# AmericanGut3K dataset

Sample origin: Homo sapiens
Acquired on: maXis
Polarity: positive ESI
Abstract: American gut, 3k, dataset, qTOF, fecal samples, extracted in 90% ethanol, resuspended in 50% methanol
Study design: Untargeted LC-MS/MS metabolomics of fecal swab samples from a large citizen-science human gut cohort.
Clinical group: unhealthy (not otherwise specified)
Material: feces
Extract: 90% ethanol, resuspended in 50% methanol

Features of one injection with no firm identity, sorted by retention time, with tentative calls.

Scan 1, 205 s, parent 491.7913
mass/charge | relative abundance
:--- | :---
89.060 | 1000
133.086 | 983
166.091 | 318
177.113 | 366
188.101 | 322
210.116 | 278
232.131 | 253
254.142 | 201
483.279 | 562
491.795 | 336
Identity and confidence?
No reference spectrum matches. No confident formula. By mass alone: 133.086 C6H13O3+, 89.060 C4H9O2+.

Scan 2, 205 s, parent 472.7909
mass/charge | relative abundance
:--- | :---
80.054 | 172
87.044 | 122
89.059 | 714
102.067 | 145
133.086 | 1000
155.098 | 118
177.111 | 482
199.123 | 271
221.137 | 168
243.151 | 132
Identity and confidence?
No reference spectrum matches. No confident formula. By mass alone: 133.086 C6H13O3+, 89.059 C4H9O2+, 87.044 C4H7O2+.

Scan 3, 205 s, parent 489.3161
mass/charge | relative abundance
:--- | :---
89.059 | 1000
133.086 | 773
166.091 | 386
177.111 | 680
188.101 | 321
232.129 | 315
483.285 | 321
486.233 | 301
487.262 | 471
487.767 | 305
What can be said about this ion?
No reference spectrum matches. No confident formula. By mass alone: 133.086 C6H13O3+, 89.059 C4H9O2+.

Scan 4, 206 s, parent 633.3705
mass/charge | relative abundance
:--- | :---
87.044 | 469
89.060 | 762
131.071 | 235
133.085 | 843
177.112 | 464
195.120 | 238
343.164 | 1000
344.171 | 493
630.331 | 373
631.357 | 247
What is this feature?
Best ion formula, uncertain: C28H57O15+. This scan alone may not settle the call.

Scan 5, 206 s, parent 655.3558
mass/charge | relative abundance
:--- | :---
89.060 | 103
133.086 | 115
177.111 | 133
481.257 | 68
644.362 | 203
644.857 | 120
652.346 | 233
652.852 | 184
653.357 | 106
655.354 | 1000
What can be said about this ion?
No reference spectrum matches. No confident formula. By mass alone: 133.086 C6H13O3+, 89.060 C4H9O2+.

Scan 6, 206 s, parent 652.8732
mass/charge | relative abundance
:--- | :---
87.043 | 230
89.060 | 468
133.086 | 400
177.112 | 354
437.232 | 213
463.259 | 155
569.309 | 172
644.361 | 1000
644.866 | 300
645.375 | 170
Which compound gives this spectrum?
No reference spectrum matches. No confident formula. By mass alone: 133.086 C6H13O3+, 89.060 C4H9O2+, 87.043 C4H7O2+.

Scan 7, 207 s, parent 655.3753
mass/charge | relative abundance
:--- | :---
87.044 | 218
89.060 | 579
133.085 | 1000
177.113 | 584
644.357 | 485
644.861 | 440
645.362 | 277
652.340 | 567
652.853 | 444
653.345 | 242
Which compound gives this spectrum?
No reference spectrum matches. No confident formula. By mass alone: 89.060 C4H9O2+, 87.044 C4H7O2+.

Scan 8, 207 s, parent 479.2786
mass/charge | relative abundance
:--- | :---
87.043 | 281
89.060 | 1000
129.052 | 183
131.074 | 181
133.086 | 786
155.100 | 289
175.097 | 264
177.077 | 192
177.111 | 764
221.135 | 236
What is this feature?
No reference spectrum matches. No confident formula. By mass alone: 133.086 C6H13O3+, 89.060 C4H9O2+, 87.043 C4H7O2+.

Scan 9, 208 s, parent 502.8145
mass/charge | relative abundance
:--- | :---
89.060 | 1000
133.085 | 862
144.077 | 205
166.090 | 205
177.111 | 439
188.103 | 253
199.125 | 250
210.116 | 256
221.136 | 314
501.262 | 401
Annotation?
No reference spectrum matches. No confident formula. By mass alone: 89.060 C4H9O2+.

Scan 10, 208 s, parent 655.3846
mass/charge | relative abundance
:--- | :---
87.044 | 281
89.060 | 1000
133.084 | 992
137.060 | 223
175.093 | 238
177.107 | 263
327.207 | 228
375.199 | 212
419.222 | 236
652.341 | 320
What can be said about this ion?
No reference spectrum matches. No confident formula. By mass alone: 89.060 C4H9O2+, 87.044 C4H7O2+.

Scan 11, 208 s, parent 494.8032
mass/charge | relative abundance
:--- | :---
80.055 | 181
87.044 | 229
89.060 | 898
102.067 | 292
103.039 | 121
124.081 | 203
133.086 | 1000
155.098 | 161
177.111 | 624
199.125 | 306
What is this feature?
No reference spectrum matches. No confident formula. By mass alone: 133.086 C6H13O3+, 103.039 C4H7O3+, 89.060 C4H9O2+, 87.044 C4H7O2+.

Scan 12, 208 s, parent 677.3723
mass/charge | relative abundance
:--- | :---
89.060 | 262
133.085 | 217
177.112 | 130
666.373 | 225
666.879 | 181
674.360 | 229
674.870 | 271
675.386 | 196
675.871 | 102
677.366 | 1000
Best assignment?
Best ion formula, uncertain: C31H58NaO14+. This ion alone may not settle the call.

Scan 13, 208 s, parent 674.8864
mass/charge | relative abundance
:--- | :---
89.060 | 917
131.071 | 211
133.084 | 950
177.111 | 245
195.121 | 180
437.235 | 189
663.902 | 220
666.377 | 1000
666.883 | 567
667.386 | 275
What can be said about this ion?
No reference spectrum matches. No confident formula. By mass alone: 89.060 C4H9O2+.

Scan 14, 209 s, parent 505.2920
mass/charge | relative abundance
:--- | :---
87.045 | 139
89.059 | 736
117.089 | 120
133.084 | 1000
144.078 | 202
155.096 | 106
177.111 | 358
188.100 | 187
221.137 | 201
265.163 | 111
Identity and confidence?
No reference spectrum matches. No confident formula. By mass alone: 89.059 C4H9O2+, 87.045 C4H7O2+.

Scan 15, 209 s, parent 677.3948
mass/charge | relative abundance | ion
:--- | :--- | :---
89.060 | 755 | C4H9O2+
133.085 | 1000 | C6H13O3+
177.111 | 437 | C8H17O4+
283.174 | 162 | C12H27O7+
666.374 | 350 | 
666.877 | 200 | 
674.357 | 415 | 
674.869 | 557 | 
675.381 | 287 | 
675.878 | 169 | 
Best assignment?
Best ion formula, uncertain: C30H61O16+. This scan alone may not settle the call.

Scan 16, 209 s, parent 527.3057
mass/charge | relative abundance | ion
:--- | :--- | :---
89.059 | 978 | C4H9O2+
133.086 | 1000 | C6H13O3+
144.076 | 179 | 
166.091 | 355 | 
177.111 | 628 | C8H17O4+
188.101 | 193 | 
210.115 | 273 | 
221.138 | 196 | C10H21O5+
232.128 | 315 | 
525.303 | 182 | 
Which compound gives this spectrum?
Best ion formula, uncertain: C24H47O12+. This scan alone may not settle the call.

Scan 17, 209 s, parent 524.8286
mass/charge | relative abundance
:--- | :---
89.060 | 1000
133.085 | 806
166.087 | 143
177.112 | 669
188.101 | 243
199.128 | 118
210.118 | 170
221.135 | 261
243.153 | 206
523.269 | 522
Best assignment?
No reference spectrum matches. No confident formula. By mass alone: 89.060 C4H9O2+.

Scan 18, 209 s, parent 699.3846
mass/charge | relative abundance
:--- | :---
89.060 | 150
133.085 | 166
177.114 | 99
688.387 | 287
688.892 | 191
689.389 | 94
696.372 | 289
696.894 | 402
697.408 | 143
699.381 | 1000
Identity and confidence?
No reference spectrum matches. No confident formula. By mass alone: 89.060 C4H9O2+.

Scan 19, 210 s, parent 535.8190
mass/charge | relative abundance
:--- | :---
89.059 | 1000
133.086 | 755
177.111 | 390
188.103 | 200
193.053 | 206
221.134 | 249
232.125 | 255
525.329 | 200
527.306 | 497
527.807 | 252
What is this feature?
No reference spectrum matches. No confident formula. By mass alone: 133.086 C6H13O3+, 89.059 C4H9O2+.

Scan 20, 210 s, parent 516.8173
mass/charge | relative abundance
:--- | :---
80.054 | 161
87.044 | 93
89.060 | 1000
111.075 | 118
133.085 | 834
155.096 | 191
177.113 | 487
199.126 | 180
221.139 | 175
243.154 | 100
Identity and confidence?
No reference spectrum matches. No confident formula. By mass alone: 89.060 C4H9O2+, 87.044 C4H7O2+.

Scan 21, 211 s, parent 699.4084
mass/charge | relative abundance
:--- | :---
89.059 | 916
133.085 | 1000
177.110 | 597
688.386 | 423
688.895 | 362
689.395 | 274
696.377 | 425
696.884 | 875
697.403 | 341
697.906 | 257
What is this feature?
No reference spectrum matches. No confident formula. By mass alone: 89.059 C4H9O2+.

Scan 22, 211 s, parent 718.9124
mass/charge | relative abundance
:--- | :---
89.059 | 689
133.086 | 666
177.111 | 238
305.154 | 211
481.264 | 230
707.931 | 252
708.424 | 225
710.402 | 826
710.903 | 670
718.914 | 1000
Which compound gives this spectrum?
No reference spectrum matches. No confident formula. By mass alone: 133.086 C6H13O3+, 89.059 C4H9O2+.

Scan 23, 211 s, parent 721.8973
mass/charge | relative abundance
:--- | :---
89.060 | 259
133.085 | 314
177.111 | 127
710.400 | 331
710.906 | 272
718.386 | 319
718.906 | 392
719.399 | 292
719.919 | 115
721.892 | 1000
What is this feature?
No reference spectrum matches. No confident formula. By mass alone: 89.060 C4H9O2+.

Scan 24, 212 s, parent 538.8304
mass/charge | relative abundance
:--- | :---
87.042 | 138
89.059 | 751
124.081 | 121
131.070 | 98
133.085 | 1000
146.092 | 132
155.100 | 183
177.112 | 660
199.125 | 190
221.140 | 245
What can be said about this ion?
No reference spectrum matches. No confident formula. By mass alone: 131.070 C6H11O3+, 89.059 C4H9O2+.

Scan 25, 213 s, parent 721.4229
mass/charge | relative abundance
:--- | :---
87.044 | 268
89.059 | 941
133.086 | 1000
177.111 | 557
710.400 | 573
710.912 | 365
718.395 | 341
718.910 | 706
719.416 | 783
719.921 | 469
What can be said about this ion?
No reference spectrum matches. No confident formula. By mass alone: 133.086 C6H13O3+, 89.059 C4H9O2+, 87.044 C4H7O2+.

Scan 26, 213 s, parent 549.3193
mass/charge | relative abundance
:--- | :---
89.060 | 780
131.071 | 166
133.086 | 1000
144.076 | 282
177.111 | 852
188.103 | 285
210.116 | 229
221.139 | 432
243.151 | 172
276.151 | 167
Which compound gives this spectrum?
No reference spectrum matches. No confident formula. By mass alone: 89.060 C4H9O2+.

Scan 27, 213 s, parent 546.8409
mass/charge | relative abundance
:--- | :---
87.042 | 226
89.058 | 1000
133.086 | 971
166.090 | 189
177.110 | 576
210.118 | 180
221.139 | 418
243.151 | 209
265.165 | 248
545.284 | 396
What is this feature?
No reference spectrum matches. No confident formula. By mass alone: 133.086 C6H13O3+, 89.058 C4H9O2+.

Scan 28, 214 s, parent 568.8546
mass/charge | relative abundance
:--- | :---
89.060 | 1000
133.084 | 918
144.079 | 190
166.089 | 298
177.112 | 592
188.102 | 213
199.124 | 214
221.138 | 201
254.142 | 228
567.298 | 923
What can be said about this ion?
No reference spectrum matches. No confident formula. By mass alone: 89.060 C4H9O2+.

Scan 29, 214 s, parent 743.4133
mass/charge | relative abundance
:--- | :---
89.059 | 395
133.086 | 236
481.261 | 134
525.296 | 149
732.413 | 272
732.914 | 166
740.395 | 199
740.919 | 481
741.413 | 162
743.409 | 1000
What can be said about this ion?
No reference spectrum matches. No confident formula. By mass alone: 133.086 C6H13O3+, 89.059 C4H9O2+.

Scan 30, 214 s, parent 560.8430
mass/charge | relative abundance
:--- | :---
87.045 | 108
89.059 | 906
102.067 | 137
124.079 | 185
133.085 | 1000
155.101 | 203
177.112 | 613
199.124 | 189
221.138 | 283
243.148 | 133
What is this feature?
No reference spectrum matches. No confident formula. By mass alone: 89.059 C4H9O2+.
